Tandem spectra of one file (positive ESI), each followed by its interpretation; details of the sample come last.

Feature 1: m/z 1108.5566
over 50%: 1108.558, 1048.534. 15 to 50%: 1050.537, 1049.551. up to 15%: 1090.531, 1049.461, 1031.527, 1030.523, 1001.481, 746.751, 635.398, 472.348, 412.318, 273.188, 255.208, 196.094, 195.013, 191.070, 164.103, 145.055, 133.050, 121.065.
Ion formula probably C52H86NO24+. Another ion of the same compound would help confirm this. RT 2.6 min.
Peak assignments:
121.065: C8H9O+
133.050: C5H9O4+
191.070: C11H11O3+
195.013: C5H7O8+
635.398: C32H59O12+
1001.481: C45H77O24+
1030.523: C50H80NO21+ (loss of C2H6O3)
1048.534: C50H82NO22+ (loss of C2H4O2)
1049.551: C51H85O22+ (loss of CHNO2)
1108.558: precursor

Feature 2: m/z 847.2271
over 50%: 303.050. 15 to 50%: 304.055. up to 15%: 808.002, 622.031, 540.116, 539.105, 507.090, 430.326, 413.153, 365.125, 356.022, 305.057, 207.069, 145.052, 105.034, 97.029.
[M+H]+ of C39H42O21; a weak lead is CC1OC(OCC2OC(Oc3c(-c4ccc(O)c(O)c4)oc4cc(O)cc(O)c4c3=O)C(OC3OCC(O)(COC(=O)c4ccccc4)C3O)C(O)C2O)C(O)C(O)C1O or something close to it. Likely class: Flavonoids. RT 2.9 min.
Possible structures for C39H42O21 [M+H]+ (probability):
CC1OC(OCC2OC(Oc3c(-c4ccc(O)c(O)c4)oc4cc(O)cc(O)c4c3=O)C(OC3OCC(O)(COC(=O)c4ccccc4)C3O)C(O)C2O)C(O)C(O)C1O (42%)
other (58%)
Peak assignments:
97.029: C5H5O2+
105.034: C7H5O+
303.050: C15H11O7+
507.090: C26H19O11+
539.105: C23H23O15+

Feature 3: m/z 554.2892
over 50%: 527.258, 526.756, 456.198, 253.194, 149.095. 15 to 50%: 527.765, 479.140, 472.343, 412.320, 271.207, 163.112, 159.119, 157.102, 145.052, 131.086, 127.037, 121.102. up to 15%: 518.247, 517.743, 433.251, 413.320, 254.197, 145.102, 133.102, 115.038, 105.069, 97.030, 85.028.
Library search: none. No confident formula. Fragments with one fitting formula: 163.112 C11H15O+, 157.102 C12H13+, 145.102 C11H13+, 133.102 C10H13+, 131.086 C10H11+, 121.102 C9H13+, 105.069 C8H9+, 85.028 C4H5O2+. RT 3.0 min.

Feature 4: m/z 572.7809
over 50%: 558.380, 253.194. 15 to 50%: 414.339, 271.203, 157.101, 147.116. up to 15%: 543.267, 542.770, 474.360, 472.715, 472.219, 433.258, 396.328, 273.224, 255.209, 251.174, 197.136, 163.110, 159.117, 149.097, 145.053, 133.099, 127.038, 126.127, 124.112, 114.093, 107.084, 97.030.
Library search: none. No confident formula. Mass differences fit CH2O to 542.770. Fragments with one fitting formula: 159.117 C12H15+, 157.101 C12H13+, 124.112 C8H14N+. RT 3.0 min.

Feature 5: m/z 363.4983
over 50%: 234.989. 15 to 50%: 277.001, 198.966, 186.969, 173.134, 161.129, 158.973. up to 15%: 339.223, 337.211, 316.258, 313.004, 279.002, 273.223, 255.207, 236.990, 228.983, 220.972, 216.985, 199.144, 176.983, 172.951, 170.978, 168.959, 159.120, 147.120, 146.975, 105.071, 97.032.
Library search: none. No confident formula. Fragments with one fitting formula: 161.129 C7H17N2O2+. RT 3.2 min.

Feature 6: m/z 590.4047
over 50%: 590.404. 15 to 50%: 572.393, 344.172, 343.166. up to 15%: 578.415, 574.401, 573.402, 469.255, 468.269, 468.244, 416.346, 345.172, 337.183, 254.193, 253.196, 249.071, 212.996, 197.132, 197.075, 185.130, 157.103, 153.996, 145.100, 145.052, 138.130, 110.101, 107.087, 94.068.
Ion formula probably C34H56NO7+. RT 3.3 min.

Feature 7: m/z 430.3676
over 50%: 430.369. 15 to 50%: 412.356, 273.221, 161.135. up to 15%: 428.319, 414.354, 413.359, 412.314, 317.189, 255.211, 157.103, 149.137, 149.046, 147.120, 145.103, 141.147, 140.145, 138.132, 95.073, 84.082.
Ion formula probably C28H48NO2+. This scan alone may not settle the call. RT 3.4 min.

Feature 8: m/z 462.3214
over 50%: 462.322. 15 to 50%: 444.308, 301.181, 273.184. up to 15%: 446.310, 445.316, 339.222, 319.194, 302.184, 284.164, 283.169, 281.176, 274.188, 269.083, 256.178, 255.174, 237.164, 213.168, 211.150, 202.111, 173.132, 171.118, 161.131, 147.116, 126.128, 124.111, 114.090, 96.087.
Ion formula probably C27H44NO5+. This scan alone may not settle the call. RT 3.6 min.

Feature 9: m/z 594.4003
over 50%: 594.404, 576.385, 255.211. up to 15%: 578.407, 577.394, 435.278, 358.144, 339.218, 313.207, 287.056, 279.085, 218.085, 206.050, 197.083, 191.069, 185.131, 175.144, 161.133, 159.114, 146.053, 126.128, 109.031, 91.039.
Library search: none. No confident formula. Fragments with one fitting formula: 161.133 C12H17+, 126.128 C8H16N+, 91.039 C3H7O3+. RT 3.6 min.

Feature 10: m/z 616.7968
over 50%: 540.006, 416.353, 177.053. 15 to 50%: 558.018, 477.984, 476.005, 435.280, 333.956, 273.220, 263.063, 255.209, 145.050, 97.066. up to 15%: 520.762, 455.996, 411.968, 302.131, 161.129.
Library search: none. No confident formula. Fragments with one fitting formula: 161.129 C7H17N2O2+, 145.050 C6H9O4+. RT 3.7 min.

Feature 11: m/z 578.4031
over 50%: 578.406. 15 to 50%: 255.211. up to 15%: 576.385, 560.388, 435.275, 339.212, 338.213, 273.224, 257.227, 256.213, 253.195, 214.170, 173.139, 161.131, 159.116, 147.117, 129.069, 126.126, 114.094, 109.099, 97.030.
Ion formula probably C33H56NO7+. This scan alone may not settle the call. RT 3.8 min.

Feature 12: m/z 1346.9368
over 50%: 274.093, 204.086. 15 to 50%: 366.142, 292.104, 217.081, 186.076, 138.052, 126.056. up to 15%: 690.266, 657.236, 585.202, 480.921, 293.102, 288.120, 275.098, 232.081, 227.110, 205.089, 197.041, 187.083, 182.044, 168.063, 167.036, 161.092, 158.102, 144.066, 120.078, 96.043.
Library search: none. No confident formula. Fragments with one fitting formula: 161.092 C6H13N2O3+, 144.066 C6H10NO3+. RT 4.0 min.

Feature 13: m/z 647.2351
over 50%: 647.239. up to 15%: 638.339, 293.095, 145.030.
Ion formula probably C36H36N2NaO8+. Another ion of the same compound would help confirm this. RT 4.4 min.

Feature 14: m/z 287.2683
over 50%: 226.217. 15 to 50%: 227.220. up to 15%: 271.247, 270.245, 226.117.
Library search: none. Candidate ion formulas, none certain: C16H35N2O2+ (41% of fragment height). The first would be C16H34N2O2 as [M+H]+. RT 4.5 min.

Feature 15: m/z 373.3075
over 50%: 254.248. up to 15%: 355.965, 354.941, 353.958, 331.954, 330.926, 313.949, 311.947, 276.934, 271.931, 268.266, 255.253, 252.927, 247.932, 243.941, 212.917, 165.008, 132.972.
Ion formula probably C20H41N2O4+. This scan alone may not settle the call. RT 5.7 min.
Possible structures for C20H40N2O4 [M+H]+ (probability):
CCCCCCCCCCCCCC(=O)NCCN(CCO)CC(=O)O (21%)
other (79%)
Peak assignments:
254.248: C16H32NO+

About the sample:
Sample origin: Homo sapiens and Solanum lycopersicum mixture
Instrument: maXis
Run details: material: mixture of human serum (NIST SRM 1950), human fecal extracts and tomato seedling extract; extract: 70/30 methanol/water, SPE Oasis HLB; serum percent: 25
Project: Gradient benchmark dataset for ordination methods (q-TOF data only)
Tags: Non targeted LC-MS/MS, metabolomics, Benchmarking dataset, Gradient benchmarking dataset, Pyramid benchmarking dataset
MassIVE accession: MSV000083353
